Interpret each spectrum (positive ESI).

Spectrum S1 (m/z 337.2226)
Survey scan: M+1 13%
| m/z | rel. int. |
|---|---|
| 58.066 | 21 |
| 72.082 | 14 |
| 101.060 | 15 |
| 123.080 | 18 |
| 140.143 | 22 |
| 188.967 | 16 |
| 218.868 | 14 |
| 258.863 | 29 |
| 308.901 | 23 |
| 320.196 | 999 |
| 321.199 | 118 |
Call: Best ion formula, uncertain: C17H29N4O3+. Another ion of the same compound would help confirm this. RT 679 s. Energy setting: 30.

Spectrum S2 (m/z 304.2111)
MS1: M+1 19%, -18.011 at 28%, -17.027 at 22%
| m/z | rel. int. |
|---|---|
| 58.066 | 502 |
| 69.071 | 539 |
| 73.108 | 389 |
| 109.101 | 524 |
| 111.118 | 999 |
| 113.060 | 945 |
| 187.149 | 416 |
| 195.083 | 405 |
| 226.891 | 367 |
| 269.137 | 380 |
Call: Best ion formula, uncertain: C15H30NO5+. RT 680 s. Energy setting: 30.
Annotated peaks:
  187.149 = C14H19+ (loss of CH11NO5)
  113.060 = C6H9O2+ (loss of C9H21NO3)
  111.118 = C8H15+ (loss of C7H15NO5)
  109.101 = C8H13+ (loss of C7H17NO5)
  69.071 = C5H9+
  58.066 = C3H8N+
Candidates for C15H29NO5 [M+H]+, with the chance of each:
  CCC(C)(CC(C)(C)C(=O)OCCO)C(=O)OCCCN (0.12)
  other (0.88)

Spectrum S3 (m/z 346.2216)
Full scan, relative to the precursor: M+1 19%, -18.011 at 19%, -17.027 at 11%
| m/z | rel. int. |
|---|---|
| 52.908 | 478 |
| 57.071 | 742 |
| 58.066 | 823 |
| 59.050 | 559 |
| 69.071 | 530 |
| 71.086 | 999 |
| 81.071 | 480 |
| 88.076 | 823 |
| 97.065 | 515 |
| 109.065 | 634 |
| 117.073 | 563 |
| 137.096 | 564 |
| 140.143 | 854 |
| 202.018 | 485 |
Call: Best ion formula, uncertain: C17H32NO6+. RT 681 s. Energy setting: 30.
Annotated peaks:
  137.096 = C9H13O+
  109.065 = C7H9O+
  97.065 = C6H9O+
  88.076 = C4H10NO+
  81.071 = C6H9+
  71.086 = C5H11+
  69.071 = C5H9+
  59.050 = C3H7O+
  58.066 = C3H8N+
  57.071 = C4H9+
Candidates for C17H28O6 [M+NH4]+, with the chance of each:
  Cyclohexane-1,2-dicarboxylic mono carboxyisooctyl ester, CC(CCCOC(=O)C1CCCCC1C(=O)O)CCCC(=O)O (0.25)
  MCOCH, CC(CCCC(C)C(=O)O)COC(=O)C1CCCCC1C(=O)O (0.03)
  other (0.72)

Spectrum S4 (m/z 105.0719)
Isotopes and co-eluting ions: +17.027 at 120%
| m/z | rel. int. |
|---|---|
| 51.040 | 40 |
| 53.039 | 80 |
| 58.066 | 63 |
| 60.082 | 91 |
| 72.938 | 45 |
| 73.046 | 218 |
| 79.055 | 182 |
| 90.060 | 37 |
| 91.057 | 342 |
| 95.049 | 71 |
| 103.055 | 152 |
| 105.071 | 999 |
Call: Losses from the precursor: CH4O to 73.046, 3 H2O to 51.040. Low-mass fragments fit 103.055 C8H7+, 79.055 C6H7+. RT 682 s. Energy setting: 30.

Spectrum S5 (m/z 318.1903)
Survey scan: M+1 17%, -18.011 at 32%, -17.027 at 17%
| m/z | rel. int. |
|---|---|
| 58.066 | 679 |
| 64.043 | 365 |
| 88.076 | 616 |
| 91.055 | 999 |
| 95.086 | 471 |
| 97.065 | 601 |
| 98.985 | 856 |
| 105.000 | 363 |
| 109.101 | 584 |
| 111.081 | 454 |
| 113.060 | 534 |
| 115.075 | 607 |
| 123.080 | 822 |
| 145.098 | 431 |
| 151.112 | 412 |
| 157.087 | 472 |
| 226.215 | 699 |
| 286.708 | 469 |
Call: Best ion formula, uncertain: C15H28NO6+. A better scan would help confirm this. RT 682 s. Energy setting: 30.
Annotated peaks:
  157.087 = C8H13O3+ (loss of C7H15NO3)
  151.112 = C10H15O+ (loss of C5H13NO5)
  123.080 = C8H11O+ (loss of C7H17NO5)
  115.075 = C6H11O2+
  113.060 = C6H9O2+
  111.081 = C7H11O+
  109.101 = C8H13+
  97.065 = C6H9O+
  95.086 = C7H11+
  91.055 = C7H7+
  88.076 = C4H10NO+
  58.066 = C3H8N+

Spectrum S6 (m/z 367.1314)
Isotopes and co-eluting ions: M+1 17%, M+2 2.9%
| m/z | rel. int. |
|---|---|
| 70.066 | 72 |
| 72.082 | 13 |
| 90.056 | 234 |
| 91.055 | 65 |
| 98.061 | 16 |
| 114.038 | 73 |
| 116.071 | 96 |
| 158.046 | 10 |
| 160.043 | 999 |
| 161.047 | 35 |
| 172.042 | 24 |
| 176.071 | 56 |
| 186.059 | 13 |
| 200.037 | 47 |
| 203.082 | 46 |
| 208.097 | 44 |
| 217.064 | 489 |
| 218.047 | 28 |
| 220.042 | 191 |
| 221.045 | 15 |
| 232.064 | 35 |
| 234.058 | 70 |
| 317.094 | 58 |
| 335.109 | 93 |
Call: Likely COC(=O)C(NC(=O)Cc1ccccc1)C1NC(C(=O)O)C(C)(C)S1 (C17H22N2O5S, [M+H]+). RT 682 s. Energy setting: 30.
Annotated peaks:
  234.058 = C12H12NO2S+ (loss of C5H11NO3)
  208.097 = C11H14NO3+ (loss of C6H9NO2S)
  203.082 = C11H11N2O2+ (loss of C6H12O3S)
  176.071 = C10H10NO2+ (loss of C7H13NO3S)
  160.043 = C6H10NO2S+
  116.071 = C5H10NO2+
  114.038 = C5H8NS+
  91.055 = C7H7+ benzyl/tropylium
  90.056 = C3H8NO2+
  70.066 = C4H8N+
Candidates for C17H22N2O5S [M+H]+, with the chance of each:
  COC(=O)C(NC(=O)Cc1ccccc1)C1NC(C(=O)O)C(C)(C)S1 (0.72)
  other (0.28)

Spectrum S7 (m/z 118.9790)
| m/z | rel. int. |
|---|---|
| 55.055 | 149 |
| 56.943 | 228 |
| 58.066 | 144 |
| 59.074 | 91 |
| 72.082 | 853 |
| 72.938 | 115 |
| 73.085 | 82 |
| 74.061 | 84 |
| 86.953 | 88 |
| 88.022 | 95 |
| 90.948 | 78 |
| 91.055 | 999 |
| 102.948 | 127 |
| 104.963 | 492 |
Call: Reads as inorganic or metal-containing ion. A better scan would help confirm this. RT 683 s. Energy setting: 30.

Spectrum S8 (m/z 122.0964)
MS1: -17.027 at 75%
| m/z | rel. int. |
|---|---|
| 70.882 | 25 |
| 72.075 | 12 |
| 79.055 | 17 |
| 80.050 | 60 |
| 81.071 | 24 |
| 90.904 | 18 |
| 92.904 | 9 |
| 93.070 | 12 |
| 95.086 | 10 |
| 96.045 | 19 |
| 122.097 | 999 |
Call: Best ion formula, uncertain: C8H12N+. RT 683 s. Energy setting: 30.
Annotated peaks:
  122.097 = C8H12N+ precursor
  95.086 = C7H11+ (loss of HCN)
  93.070 = C7H9+ (loss of CH3N)
  81.071 = C6H9+ (loss of C2H3N)
  80.050 = C5H6N+ (loss of C3H6)
  79.055 = C6H7+ (loss of C2H5N)

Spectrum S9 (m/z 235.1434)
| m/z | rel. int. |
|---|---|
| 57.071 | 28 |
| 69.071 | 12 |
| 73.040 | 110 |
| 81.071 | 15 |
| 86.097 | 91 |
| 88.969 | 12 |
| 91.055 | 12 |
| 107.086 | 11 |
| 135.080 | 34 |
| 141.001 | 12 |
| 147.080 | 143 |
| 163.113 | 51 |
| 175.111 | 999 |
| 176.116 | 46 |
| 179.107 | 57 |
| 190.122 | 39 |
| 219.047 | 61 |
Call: C13H19N2O2+; most likely C13H18N2O2 as [M+H]+. No structure assigned. RT 683 s. Energy setting: 30.
Annotated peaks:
  179.107 = C11H15O2+ (loss of C2H4N2)
  175.111 = C12H15O+ (loss of CH4N2O)
  163.113 = C11H15O+ (loss of C2H4N2O)
  147.080 = C10H11O+ (loss of C3H8N2O)
  86.097 = C5H12N+ (loss of C8H7NO2)
  73.040 = C2H5N2O+ (loss of C11H14O)

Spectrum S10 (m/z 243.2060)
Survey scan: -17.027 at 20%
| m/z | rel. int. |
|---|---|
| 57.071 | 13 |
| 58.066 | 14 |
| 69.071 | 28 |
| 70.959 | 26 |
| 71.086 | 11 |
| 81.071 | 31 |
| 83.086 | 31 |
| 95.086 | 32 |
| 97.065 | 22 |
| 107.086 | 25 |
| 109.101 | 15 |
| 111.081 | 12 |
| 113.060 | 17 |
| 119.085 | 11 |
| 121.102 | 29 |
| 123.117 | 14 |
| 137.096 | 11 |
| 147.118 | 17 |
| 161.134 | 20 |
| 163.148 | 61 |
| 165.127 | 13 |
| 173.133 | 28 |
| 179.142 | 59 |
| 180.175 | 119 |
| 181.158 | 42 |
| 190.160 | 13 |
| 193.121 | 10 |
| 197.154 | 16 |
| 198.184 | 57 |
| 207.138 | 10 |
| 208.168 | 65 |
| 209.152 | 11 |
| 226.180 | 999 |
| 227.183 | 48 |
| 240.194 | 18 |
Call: Best ion formula, uncertain: C13H27N2O2+. This spectrum alone may not be enough to confirm it. RT 683 s. Energy setting: 30.

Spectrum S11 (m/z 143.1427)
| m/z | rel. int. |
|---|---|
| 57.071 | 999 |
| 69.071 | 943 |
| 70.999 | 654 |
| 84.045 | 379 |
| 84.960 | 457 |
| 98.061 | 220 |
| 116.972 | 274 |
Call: The ion is C9H19O+. RT 684 s. Energy setting: 30.

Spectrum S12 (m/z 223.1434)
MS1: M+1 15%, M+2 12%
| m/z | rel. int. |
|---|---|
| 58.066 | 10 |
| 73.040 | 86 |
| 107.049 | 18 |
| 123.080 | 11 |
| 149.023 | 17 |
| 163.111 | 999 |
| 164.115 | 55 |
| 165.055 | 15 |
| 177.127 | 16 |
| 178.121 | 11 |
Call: Best ion formula, uncertain: C12H19N2O2+. This spectrum alone may not be enough to confirm it. RT 685 s. Energy setting: 30.

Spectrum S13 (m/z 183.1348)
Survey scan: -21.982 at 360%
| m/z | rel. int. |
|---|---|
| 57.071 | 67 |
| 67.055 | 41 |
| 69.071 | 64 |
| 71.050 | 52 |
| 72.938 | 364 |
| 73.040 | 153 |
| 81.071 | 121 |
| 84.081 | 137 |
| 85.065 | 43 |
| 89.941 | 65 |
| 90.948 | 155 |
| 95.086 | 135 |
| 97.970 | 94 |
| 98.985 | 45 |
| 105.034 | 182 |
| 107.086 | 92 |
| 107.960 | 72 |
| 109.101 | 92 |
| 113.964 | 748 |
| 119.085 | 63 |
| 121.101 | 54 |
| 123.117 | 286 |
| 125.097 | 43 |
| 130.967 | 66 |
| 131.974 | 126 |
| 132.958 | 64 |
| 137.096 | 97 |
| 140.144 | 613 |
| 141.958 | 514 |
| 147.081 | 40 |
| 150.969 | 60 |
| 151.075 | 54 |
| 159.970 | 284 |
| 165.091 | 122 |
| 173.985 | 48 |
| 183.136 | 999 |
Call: No annotation. RT 685 s. Energy setting: 30.

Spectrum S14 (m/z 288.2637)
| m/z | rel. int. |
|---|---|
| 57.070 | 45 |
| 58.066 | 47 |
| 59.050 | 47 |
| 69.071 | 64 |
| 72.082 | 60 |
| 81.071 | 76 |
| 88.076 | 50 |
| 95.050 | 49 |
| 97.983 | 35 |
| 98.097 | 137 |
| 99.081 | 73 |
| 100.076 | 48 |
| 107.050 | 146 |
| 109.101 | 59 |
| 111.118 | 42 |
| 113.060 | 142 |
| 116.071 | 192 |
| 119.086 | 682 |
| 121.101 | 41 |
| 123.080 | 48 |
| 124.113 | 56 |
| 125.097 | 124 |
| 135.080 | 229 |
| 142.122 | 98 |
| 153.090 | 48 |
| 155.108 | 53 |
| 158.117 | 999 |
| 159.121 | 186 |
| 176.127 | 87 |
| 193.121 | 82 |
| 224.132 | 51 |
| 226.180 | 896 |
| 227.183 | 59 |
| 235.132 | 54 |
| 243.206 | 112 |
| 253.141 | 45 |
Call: Low-mass fragments fit 116.071 C5H10NO2+, 99.081 C6H11O+, 98.097 C6H12N+, 81.071 C6H9+. RT 685 s. Energy setting: 30.

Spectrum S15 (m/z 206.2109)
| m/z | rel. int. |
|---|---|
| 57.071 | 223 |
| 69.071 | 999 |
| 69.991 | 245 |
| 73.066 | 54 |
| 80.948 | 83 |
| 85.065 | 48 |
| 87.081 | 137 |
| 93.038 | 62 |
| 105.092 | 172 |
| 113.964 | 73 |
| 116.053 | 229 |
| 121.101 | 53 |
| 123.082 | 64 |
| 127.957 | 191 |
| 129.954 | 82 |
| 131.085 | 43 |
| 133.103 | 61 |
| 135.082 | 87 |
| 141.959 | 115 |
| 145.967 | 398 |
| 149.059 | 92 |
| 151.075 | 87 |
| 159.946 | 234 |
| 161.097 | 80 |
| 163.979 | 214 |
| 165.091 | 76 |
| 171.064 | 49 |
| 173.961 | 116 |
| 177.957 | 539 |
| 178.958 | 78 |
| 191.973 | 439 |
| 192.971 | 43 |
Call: C11H28NO2+; most likely C11H24O2 as [M+NH4]+. No structure assigned. Some main peaks are unassigned, so the spectrum may be mixed. RT 685 s. Energy setting: 30.

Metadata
Sample origin: Homo sapiens
Instrument: Agilent 6545 QTOF
Preparation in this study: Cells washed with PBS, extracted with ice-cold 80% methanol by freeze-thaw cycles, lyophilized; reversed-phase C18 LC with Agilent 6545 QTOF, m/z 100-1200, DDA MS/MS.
Material: breast cancer cells
Genotype: KDM2B knockdown (shKDM2B)
Strain: MDA-MB-231
Extract: 80% methanol
This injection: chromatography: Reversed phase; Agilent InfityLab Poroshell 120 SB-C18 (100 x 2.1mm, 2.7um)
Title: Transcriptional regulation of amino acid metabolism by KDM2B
